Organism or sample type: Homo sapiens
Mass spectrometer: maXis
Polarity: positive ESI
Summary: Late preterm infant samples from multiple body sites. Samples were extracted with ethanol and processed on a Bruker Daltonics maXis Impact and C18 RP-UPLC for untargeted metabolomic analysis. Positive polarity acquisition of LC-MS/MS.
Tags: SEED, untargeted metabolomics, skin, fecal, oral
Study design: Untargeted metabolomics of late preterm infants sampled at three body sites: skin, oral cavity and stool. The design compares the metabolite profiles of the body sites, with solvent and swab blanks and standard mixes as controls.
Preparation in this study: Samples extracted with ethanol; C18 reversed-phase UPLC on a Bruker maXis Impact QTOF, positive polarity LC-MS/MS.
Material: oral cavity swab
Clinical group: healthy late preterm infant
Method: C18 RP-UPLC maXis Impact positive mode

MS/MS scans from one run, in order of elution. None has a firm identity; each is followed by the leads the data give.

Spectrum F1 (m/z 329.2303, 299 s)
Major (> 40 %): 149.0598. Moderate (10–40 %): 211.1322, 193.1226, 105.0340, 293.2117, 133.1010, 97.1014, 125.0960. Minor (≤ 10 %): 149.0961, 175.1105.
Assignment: A weak lead: FA 18:2;O3, C18H32O5, [M+H]+. (p = 0.57).
Peak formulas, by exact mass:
293.2117 C18H29O3+ loss of 2 H2O
211.1322 C12H19O3+
175.1105 C12H15O+
149.0961 C10H13O+
149.0598 C9H9O2+
133.1010 C10H13+
125.0960 C8H13O+
105.0340 C7H5O+
97.1014 C7H13+

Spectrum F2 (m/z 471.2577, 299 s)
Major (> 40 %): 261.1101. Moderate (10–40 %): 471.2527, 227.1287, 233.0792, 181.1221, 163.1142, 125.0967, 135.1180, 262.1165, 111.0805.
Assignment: Low-mass fragments fit 135.1180 C10H15+.

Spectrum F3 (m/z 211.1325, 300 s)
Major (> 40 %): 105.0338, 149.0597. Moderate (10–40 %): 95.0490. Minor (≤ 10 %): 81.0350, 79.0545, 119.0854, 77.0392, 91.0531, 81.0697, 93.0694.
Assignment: Likely formula C12H18O3 ([M+H]+, ion C12H19O3+). (p = 0.85).
Peak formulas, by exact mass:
149.0597 C9H9O2+ loss of C3H10O
119.0854 C9H11+ loss of C3H8O3
105.0338 C7H5O+
95.0490 C6H7O+
93.0694 C7H9+
91.0531 C7H7+
81.0697 C6H9+
81.0350 C5H5O+
79.0545 C6H7+
77.0392 C6H5+

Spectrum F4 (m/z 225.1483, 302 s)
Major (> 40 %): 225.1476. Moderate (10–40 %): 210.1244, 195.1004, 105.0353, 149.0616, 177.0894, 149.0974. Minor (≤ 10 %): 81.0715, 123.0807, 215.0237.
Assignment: Likely formula C13H20O3 ([M+H]+, ion C13H21O3+). (p = 0.87).
Peak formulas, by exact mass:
225.1476 C13H21O3+ (precursor)
195.1004 C11H15O3+ loss of C2H6
149.0974 C10H13O+ loss of C3H8O2
123.0807 C8H11O+
105.0353 C7H5O+
81.0715 C6H9+

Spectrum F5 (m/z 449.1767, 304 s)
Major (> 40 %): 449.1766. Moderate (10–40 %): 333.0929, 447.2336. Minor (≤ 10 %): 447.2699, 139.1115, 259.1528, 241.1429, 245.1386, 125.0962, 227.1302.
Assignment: Ion formula probably C21H30NaO9+. A better scan would help confirm this. (p = 0.86).
Peak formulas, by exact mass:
449.1766 C21H30NaO9+ (precursor)
333.0929 C15H18NaO7+
227.1302 C12H19O4+
125.0962 C8H13O+

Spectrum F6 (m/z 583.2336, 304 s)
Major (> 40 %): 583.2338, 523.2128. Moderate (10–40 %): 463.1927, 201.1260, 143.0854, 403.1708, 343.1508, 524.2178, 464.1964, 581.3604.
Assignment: Ion formula probably C26H40NaO13+. (p = 0.58).
Peak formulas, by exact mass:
583.2338 C26H40NaO13+ (precursor)
523.2128 C24H36NaO11+ loss of C2H4O2
403.1708 C20H28NaO7+
343.1508 C18H24NaO5+

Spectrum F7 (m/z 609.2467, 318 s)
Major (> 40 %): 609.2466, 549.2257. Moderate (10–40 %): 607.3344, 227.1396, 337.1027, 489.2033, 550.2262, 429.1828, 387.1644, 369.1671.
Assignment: Composition C28H42NaO13+; not identified further. A better scan would help confirm this.

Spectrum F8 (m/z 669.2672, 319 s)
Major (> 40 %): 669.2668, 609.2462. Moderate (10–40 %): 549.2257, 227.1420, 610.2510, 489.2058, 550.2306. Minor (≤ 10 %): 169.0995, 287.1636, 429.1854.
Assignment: Mass differences fit C2H4O2 to 609.2462, C6H12O6 to 489.2058.

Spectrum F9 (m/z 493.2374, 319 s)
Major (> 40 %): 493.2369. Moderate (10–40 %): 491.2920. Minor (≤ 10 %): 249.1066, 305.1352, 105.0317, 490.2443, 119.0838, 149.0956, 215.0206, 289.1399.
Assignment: Ion formula probably C24H38NaO9+. A better scan would help confirm this.

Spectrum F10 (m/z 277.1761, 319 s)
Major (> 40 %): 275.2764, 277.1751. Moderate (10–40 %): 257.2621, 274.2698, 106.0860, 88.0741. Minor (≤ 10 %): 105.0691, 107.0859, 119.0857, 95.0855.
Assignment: Composition C15H26NaO3+; not identified further. Some main peaks are unassigned, so the spectrum may be mixed.

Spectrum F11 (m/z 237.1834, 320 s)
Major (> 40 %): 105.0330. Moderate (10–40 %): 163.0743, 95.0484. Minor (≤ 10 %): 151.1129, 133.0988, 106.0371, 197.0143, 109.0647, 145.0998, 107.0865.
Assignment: Likely formula C15H24O2 ([M+H]+, ion C15H25O2+). A better scan would help confirm this. (p = 0.82).
Peak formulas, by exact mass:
151.1129 C10H15O+ loss of C5H10O
109.0647 C7H9O+
107.0865 C8H11+
105.0330 C7H5O+
95.0484 C6H7O+

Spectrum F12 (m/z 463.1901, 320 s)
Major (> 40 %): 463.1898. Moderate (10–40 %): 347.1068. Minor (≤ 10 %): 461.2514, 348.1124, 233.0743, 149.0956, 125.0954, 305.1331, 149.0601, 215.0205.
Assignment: Ion formula probably C22H32NaO9+. A better scan would help confirm this.

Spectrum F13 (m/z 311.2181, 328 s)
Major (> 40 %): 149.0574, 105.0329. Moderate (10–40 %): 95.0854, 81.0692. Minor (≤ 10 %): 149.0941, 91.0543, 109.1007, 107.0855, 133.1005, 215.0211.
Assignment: Likely formula C18H30O4 ([M+H]+, ion C18H31O4+). Some main peaks are unassigned, so the spectrum may be mixed.

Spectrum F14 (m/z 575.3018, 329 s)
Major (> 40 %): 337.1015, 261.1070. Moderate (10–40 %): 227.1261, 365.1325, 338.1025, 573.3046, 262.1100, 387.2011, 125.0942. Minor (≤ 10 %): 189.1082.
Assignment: Ion formula probably C28H47O12+. A better scan would help confirm this. Some main peaks are unassigned, so the spectrum may be mixed.

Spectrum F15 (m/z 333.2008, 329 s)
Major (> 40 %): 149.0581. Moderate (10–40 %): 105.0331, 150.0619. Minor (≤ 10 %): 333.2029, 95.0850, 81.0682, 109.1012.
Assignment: Ion formula probably C18H30NaO4+. This ion alone may not settle the call. (p = 0.82).
Peak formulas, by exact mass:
333.2029 C18H30NaO4+ (precursor)
149.0581 C7H10NaO2+
